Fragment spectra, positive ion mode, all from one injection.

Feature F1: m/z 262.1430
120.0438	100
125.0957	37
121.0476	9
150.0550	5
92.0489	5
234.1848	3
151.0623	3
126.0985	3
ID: Likely formula C15H19NO3 ([M+H]+, ion C15H20NO3+). Likely class: Benzene and substituted derivatives. It comes off at 10.5 min.
Peak assignments: 150.0550: C8H8NO2+ | 125.0957: C8H13O+ | 120.0438: C7H6NO+ | 92.0489: C6H6N+

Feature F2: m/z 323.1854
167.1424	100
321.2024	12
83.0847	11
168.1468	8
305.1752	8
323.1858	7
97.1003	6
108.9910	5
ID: Likely formula C18H26O5 ([M+H]+, ion C18H27O5+). It comes off at 10.6 min.
Peak assignments: 323.1858: precursor | 167.1424: C11H19O+ | 97.1003: C7H13+ | 83.0847: C6H11+

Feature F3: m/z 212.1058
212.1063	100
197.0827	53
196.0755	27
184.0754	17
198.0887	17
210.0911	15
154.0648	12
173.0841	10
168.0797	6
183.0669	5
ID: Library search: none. Ranked ion formulas (unconfirmed): C14H14NO+ (score 0.88, explains 80%). The first would be C14H13NO as [M+H]+. Under C14H14NO+: fragments: 196.0755 C13H10NO+, 184.0754 C12H10NO+, 168.0797 C12H10N+, 154.0648 C11H8N+. Neutral losses: C2H4 to 184.0754. It comes off at 11.0 min.

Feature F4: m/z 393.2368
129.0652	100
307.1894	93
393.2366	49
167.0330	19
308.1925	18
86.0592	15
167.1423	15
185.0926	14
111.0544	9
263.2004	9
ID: Best ion formula, uncertain: C21H33N2O5+. It comes off at 11.6 min.
Peak assignments: 393.2366: precursor | 307.1894: C18H27O4+ | 263.2004: C17H27O2+ | 167.1423: C11H19O+ | 167.0330: C8H7O4+ | 129.0652: C5H9N2O2+ | 111.0544: C5H7N2O+ | 86.0592: C4H8NO+

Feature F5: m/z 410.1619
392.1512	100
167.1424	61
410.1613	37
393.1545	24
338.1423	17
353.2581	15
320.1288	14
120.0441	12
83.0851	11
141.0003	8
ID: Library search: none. Ranked ion formulas (unconfirmed): C19H26FN3O4P+ (score 0.10, explains 83%). Neutral losses: H2O to 392.1512. By mass alone: 167.1424 C11H19O+, 83.0851 C6H11+. It comes off at 12.0 min.

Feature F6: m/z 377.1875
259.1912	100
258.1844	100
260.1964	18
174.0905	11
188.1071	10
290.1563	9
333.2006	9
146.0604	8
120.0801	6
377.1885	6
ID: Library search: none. Ranked ion formulas (unconfirmed): C20H29N2O3S+ (score 0.37, explains 70%). By mass alone: 120.0801 C8H10N+. It comes off at 12.2 min.

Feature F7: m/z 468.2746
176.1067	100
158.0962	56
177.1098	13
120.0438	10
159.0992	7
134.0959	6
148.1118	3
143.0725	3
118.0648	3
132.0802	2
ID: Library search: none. No formula scored well. By mass alone: 158.0962 C11H12N+, 134.0959 C9H12N+. It comes off at 14.0 min.

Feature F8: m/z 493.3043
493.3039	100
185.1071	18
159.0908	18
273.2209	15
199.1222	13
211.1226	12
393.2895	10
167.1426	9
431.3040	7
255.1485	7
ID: Best ion formula, uncertain: C30H41N2O4+. It comes off at 14.9 min.
Peak assignments: 493.3039: precursor | 431.3040: C29H39N2O+ | 393.2895: C26H37N2O+ | 273.2209: C19H29O+ | 255.1485: C16H19N2O+ | 211.1226: C14H15N2+ | 199.1222: C13H15N2+ | 185.1071: C12H13N2+ | 167.1426: C11H19O+ | 159.0908: C10H11N2+

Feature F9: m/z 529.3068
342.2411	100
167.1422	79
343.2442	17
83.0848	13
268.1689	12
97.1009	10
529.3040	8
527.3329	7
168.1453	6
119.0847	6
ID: Best ion formula, uncertain: C30H45N2O4S+. It comes off at 15.5 min.
Peak assignments: 529.3040: precursor | 342.2411: C22H32NO2+ | 268.1689: C18H22NO+ | 167.1422: C11H19O+ | 119.0847: C9H11+ | 97.1009: C7H13+ | 83.0848: C6H11+

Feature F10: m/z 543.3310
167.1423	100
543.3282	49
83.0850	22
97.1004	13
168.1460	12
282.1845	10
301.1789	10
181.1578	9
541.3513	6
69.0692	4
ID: Best ion formula, uncertain: C32H47O7+. It comes off at 16.3 min.
Ranked candidates for C32H46O7 [M+H]+: AG-F-74879, CCC1OC2(CCC1C)CC1CC(CC=C(C)CC(C)C=CC=C3COC4C(O)C(C)=CC(C(=O)O1)C34O)O2: 11% | not listed: 89%
Peak assignments: 543.3282: precursor | 301.1789: C19H25O3+ | 181.1578: C12H21O+ | 167.1423: C11H19O+ | 97.1004: C7H13+ | 83.0850: C6H11+ | 69.0692: C5H9+

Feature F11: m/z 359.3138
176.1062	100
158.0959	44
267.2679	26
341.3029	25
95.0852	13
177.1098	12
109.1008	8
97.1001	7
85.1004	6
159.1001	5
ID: Ion formula C21H43O4+; adduct and structure open. Much of the strong signal is not assigned to this ion. It comes off at 16.7 min.

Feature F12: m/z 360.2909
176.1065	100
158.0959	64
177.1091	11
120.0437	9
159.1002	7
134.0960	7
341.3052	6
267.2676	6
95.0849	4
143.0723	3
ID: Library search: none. No formula scored well. By mass alone: 158.0959 C11H12N+, 134.0960 C9H12N+. It comes off at 16.8 min.

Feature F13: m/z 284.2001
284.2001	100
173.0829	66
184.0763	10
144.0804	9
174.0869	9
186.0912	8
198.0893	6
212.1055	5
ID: Tentatively 3-methyl-2-[(E)-non-2-enyl]-1H-quinolin-4-one, CCCCCCC=CCc1[nH]c2ccccc2c(=O)c1C (C19H25NO, [M+H]+). Likely class: Quinolines and derivatives. It comes off at 22.6 min.
Ranked candidates for C19H25NO [M+H]+: 3-methyl-2-[(E)-non-2-enyl]-1H-quinolin-4-one, CCCCCCC=CCc1[nH]c2ccccc2c(=O)c1C: 61% | 2-methyl-3-[(Z)-non-2-enyl]-1H-quinolin-4-one, CCCCCCC=CCc1c(C)[nH]c2ccccc2c1=O: 6% | not listed: 33%
Peak assignments: 284.2001: precursor | 212.1055: C14H14NO+ | 186.0912: C12H12NO+ | 173.0829: C11H11NO+• | 144.0804: C10H10N+

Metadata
Organism or sample type: Burkholderia thailandensis
MS platform: impact II
Material: bacterial culture extract
MassIVE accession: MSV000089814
